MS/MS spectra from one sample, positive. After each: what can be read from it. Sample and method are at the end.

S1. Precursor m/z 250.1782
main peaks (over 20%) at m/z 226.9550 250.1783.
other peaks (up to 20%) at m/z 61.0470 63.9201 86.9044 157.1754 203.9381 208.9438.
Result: Reads as inorganic or metal-containing ion. Retention time: 4.1 min.

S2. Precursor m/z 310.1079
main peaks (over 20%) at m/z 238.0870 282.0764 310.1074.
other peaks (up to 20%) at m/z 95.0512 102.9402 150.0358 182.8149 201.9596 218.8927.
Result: Ion C18H16NO4+, likely [M+H]+ of C18H15NO4; structure open. A better scan would help confirm this. Retention time: 2.4 min.
Possible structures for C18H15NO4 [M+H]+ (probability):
- ethyl 4-(1,3-dioxo-4H-isoquinolin-2-yl)benzoate, CCOC(=O)c1ccc(N2C(=O)Cc3ccccc3C2=O)cc1 (31%)
- something else (69%)
Peak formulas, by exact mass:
- m/z 310.1074 C18H16NO4+ precursor
- m/z 282.0764 C16H12NO4+ (loss of C2H4)
- m/z 238.0870 C15H12NO2+ (loss of C3H4O2)

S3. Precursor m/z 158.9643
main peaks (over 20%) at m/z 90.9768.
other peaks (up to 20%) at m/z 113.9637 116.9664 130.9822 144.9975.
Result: Reads as inorganic or metal-containing ion. Retention time: 0.3 min.

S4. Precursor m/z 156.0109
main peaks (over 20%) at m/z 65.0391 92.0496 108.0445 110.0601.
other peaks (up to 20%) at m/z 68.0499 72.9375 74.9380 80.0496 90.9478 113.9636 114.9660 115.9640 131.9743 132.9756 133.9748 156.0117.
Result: Neutral losses: C3H6 to 113.9636. Retention time: 2.5 min.

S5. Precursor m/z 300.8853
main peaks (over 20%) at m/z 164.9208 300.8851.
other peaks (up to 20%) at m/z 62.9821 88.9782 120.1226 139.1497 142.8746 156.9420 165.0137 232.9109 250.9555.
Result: Reads as inorganic or metal-containing ion. Retention time: 0.3 min.

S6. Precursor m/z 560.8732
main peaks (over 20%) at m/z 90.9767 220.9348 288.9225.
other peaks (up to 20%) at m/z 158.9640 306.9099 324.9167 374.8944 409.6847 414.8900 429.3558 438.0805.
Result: Reads as inorganic or metal-containing ion. Retention time: 0.3 min.

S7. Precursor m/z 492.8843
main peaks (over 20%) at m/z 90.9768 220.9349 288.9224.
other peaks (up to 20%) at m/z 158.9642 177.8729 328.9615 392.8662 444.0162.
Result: Reads as inorganic or metal-containing ion. Retention time: 0.3 min.

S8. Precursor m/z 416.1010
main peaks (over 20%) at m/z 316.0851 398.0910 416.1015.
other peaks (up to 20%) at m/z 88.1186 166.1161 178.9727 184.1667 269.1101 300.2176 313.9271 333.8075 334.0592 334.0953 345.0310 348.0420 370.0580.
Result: Formula candidates: C20H19ClN3O5+ (71% of fragment height). If right, neutral C20H18ClN3O5, [M+H]+. Assuming C20H19ClN3O5+: peaks explained: 398.0910 C20H17ClN3O4+, 370.0580 C18H13ClN3O4+, 334.0953 C16H17ClN3O3+, 334.0592 C15H13ClN3O4+, 316.0851 C16H15ClN3O2+, 269.1101 C18H18Cl+. Neutral losses: H2O to 398.0910, C2H6O to 370.0580. Retention time: 4.6 min.

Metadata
Mass spectrometer: Q Exactive
Run type: standard
Data set: Bacteriophage
Tags: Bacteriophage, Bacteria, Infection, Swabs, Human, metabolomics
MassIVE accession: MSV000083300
